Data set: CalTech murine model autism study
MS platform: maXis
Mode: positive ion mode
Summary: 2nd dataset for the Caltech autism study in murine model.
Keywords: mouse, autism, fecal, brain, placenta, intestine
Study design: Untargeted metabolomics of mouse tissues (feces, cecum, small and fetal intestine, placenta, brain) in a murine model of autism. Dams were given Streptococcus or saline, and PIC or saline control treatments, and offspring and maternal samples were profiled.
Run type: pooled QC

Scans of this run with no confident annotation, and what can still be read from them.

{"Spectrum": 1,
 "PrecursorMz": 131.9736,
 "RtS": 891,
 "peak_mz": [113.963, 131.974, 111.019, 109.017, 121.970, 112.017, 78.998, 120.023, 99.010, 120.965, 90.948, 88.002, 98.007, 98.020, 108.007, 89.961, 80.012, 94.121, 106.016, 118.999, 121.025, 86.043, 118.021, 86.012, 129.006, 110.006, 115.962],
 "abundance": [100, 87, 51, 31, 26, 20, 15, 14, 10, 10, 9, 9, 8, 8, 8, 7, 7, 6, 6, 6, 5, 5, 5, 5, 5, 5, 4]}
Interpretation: Likely iron adduct ion: FeC2H6NO2+. A better scan would help confirm this.

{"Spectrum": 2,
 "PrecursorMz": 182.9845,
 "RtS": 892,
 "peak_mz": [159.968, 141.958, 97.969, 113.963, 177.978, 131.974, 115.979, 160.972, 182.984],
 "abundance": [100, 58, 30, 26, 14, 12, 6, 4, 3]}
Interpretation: Reads as inorganic or metal-containing ion.

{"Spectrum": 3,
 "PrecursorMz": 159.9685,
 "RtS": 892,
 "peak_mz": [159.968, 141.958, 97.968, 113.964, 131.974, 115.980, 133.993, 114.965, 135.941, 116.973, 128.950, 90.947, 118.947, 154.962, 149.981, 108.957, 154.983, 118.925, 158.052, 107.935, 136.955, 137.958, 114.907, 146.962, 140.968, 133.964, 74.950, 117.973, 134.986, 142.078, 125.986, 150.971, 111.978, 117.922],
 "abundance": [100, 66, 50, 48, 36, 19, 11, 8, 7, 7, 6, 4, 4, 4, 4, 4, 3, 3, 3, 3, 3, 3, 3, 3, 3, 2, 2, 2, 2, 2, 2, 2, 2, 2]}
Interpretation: Reads as inorganic or metal-containing ion.

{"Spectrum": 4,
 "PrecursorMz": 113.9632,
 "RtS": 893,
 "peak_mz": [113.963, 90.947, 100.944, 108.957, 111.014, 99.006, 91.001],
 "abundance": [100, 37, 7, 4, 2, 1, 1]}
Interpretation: Reads as inorganic or metal-containing ion.

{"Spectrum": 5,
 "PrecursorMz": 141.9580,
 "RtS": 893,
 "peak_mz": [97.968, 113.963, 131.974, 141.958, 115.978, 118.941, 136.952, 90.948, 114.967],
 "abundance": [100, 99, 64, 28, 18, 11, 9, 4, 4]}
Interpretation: Reads as inorganic or metal-containing ion.

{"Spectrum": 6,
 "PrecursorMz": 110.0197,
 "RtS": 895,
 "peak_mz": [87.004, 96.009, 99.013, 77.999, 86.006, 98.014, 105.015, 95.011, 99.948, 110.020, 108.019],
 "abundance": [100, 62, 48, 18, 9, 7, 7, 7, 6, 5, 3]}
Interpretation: Likely magnesium adduct ion: MgC2H7O2Na+.

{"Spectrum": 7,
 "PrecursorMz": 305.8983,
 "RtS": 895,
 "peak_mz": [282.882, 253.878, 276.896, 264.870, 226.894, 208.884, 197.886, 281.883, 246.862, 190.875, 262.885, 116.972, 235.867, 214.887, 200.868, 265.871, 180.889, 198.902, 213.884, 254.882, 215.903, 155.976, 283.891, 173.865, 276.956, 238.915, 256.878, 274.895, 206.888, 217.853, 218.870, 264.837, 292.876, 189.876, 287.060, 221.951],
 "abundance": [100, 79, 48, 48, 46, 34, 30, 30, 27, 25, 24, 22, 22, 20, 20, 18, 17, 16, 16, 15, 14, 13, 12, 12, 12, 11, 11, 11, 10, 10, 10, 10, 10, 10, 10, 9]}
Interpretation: Reads as inorganic or metal-containing ion. A better scan would help confirm this.

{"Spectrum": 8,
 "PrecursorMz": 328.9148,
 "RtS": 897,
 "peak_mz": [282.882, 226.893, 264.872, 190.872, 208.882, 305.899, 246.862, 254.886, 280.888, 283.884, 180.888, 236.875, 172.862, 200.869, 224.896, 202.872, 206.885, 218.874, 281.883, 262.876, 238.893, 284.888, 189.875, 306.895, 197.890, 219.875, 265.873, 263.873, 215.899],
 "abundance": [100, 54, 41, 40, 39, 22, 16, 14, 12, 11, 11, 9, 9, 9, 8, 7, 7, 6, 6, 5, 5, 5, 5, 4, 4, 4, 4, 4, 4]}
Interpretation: Reads as inorganic or metal-containing ion.

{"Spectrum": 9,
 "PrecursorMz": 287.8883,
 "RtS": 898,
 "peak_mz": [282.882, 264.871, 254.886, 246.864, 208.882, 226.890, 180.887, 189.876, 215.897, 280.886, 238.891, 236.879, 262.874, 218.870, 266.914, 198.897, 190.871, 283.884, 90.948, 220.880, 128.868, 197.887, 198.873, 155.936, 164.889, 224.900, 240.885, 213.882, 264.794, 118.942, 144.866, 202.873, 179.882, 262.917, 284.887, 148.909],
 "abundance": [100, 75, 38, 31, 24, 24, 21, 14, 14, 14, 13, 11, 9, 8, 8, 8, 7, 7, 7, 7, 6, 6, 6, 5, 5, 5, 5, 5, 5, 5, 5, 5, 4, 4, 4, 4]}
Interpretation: Reads as inorganic or metal-containing ion.

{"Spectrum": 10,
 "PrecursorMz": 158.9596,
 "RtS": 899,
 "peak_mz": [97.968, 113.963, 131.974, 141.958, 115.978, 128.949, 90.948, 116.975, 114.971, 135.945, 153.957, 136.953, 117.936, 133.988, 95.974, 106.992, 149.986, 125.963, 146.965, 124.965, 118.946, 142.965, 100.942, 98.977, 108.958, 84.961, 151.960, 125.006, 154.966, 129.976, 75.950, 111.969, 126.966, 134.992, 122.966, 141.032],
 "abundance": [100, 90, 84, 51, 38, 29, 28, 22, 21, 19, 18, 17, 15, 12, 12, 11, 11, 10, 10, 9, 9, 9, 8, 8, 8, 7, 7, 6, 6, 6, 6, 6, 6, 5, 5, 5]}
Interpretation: Reads as inorganic or metal-containing ion.

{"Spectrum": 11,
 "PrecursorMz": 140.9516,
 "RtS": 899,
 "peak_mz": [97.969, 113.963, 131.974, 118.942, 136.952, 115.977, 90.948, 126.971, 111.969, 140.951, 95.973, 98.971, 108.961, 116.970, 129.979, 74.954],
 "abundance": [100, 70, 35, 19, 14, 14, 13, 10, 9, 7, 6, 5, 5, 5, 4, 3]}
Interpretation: Reads as inorganic or metal-containing ion.

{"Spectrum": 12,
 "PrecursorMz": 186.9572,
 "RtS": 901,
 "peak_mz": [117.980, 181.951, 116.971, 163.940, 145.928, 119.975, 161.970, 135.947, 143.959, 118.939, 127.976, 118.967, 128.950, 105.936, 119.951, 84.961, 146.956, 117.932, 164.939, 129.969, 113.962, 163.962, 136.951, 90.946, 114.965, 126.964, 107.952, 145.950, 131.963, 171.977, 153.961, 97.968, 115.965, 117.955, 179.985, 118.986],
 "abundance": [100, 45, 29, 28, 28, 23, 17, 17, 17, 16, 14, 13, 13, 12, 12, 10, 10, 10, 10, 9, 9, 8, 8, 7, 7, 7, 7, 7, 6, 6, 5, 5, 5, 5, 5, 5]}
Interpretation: Reads as inorganic or metal-containing ion.

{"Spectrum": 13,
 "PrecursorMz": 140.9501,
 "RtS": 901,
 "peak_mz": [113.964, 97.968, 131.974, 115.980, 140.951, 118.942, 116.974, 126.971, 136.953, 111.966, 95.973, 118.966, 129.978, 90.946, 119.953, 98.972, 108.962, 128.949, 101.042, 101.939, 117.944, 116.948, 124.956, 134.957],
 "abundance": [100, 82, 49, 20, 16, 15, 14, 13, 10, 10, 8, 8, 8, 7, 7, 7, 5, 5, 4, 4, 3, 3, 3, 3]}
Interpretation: Reads as inorganic or metal-containing ion.

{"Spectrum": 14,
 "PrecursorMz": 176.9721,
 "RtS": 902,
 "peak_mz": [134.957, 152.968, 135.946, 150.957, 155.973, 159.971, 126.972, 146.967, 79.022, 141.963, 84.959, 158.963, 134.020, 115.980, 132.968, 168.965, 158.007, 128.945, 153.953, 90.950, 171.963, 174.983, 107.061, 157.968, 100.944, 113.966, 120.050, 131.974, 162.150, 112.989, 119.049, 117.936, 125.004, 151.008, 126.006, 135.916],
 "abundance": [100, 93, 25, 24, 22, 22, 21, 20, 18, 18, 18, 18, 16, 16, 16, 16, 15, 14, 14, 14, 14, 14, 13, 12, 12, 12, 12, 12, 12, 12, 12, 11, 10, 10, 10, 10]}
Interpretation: Tentative composition CH7O6P2+. A better scan would help confirm this. Much of the strong signal is not assigned to this ion.
